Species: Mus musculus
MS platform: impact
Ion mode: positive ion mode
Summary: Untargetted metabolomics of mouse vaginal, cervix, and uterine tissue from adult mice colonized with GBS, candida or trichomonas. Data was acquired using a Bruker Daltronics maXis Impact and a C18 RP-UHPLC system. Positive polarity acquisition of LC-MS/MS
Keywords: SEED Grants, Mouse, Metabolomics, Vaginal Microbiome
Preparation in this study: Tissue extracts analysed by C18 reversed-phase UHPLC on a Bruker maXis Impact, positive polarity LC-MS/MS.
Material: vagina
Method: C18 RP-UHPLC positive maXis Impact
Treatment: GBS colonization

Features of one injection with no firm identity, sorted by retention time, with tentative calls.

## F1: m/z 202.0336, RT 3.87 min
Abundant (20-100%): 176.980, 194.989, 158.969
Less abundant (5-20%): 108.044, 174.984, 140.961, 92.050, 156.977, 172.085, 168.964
Likely inorganic or metal-containing ion. (p = 0.80)

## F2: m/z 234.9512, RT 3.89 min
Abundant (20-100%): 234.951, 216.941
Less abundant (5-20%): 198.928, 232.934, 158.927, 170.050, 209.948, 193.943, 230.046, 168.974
Likely inorganic or metal-containing ion. (p = 0.65)

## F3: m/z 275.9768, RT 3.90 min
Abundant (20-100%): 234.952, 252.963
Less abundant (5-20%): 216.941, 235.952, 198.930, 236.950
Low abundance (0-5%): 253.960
Likely inorganic or metal-containing ion. (p = 0.80)

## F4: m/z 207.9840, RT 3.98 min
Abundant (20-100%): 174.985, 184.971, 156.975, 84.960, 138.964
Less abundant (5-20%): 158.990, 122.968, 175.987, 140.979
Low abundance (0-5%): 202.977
Likely inorganic or metal-containing ion. (p = 0.80)

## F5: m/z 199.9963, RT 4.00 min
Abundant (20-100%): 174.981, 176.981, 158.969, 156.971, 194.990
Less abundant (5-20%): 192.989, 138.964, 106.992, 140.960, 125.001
Likely inorganic or metal-containing ion. (p = 0.80)

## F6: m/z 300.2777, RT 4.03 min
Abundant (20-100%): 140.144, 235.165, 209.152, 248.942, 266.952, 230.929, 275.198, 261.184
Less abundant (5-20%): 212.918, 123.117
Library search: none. No formula scored well.

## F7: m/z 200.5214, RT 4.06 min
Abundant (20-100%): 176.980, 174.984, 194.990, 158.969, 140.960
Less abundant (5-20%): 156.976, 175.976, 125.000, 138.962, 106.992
Likely inorganic or metal-containing ion. (p = 0.80)

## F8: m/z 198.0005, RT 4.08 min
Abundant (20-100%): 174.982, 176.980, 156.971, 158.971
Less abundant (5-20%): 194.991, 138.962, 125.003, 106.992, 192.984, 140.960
Likely inorganic or metal-containing ion. (p = 0.80)

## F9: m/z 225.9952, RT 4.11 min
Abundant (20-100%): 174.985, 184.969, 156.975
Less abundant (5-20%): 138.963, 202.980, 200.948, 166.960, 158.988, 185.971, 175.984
Likely inorganic or metal-containing ion. (p = 0.80)

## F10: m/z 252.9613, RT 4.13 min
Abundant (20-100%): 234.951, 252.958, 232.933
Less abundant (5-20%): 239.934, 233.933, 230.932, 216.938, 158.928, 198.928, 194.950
Likely inorganic or metal-containing ion. (p = 0.80)

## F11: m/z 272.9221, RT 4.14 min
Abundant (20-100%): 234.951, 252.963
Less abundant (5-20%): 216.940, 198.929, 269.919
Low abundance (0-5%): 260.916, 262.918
Likely inorganic or metal-containing ion. (p = 0.80)

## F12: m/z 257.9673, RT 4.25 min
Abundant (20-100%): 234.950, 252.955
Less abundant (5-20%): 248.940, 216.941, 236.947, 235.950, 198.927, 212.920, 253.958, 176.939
Likely inorganic or metal-containing ion. (p = 0.80)

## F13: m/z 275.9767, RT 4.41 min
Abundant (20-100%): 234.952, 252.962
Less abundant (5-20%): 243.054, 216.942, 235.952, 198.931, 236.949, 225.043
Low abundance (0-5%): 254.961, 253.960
Likely inorganic or metal-containing ion. (p = 0.80)

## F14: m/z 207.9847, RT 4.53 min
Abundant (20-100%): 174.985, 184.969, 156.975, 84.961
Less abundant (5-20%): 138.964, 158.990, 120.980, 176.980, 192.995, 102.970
Likely inorganic or metal-containing ion. (p = 0.80)

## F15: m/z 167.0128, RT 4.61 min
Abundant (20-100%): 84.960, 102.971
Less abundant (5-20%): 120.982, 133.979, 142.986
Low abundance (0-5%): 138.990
Likely inorganic or metal-containing ion. (p = 0.80)

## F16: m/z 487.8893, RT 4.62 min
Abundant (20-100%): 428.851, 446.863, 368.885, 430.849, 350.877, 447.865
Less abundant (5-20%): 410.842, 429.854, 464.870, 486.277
Likely inorganic or metal-containing ion. (p = 0.80)

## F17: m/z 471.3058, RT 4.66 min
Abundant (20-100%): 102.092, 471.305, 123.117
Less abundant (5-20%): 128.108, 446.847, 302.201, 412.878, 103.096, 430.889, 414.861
Tentative composition C24H43N2O7+. This scan alone may not settle the call. (p = 0.73).
Peak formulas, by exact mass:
- 102.092: C5H12NO+
- 123.117: C9H15+
- 128.108: C7H14NO+
- 471.305: C24H43N2O7+ precursor

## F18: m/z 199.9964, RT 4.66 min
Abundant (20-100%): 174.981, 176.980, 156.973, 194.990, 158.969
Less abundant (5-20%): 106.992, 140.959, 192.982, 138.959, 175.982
Likely inorganic or metal-containing ion. (p = 0.80)

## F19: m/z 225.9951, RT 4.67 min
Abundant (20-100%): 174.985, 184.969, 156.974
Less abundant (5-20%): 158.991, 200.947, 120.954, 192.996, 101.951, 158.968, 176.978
Likely inorganic or metal-containing ion. (p = 0.80)

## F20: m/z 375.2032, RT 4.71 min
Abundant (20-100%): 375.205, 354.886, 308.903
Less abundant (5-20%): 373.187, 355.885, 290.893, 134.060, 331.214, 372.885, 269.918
Tentative composition C22H28N2NaO2+. Another ion of the same compound would help confirm this.

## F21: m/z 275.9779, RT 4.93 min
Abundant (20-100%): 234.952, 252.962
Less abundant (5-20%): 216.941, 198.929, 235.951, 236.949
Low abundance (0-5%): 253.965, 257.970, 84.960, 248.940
Likely inorganic or metal-containing ion. (p = 0.80)

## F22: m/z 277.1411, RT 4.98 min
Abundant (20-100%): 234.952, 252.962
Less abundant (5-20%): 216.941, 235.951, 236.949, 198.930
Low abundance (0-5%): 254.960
Likely inorganic or metal-containing ion. (p = 0.80)

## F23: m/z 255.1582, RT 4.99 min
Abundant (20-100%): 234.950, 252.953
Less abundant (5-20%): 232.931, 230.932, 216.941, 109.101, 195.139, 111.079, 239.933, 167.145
Tentative composition C14H23O4+. This scan alone may not settle the call. Much of the strong signal is not assigned to this ion.

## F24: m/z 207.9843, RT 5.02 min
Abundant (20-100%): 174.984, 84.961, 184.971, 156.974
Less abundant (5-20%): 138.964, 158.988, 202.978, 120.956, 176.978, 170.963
Likely inorganic or metal-containing ion. (p = 0.80)

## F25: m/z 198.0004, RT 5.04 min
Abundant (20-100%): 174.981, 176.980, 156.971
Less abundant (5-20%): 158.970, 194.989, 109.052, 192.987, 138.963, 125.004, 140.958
Likely inorganic or metal-containing ion. (p = 0.80)

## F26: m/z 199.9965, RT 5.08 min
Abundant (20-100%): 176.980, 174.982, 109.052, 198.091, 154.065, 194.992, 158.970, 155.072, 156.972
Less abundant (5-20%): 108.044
Likely inorganic or metal-containing ion. This scan alone may not settle the call. (p = 0.78)

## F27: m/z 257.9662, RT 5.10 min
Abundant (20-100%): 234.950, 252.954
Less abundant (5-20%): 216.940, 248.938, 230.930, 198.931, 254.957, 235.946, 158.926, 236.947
Likely inorganic or metal-containing ion. (p = 0.80)

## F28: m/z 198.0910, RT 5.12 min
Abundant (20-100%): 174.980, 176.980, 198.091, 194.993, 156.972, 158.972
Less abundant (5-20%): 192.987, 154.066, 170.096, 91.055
The ion is C13H12NO+. This scan alone may not settle the call. Much of the strong signal is not assigned to this ion.

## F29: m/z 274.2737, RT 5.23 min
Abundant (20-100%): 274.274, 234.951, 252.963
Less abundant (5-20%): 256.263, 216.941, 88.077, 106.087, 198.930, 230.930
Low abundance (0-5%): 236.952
The ion is C16H36NO2+. Much of the strong signal is not assigned to this ion.

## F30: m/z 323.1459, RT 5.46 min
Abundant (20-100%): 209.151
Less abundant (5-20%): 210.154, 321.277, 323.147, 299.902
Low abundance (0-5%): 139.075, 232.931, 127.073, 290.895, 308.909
The ion is C15H24NaO6+. This scan alone may not settle the call. (p = 0.90).
Peak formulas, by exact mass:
- 127.073: C5H12NaO2+
- 139.075: C8H11O2+
- 209.151: C11H22NaO2+
- 323.147: C15H24NaO6+ precursor
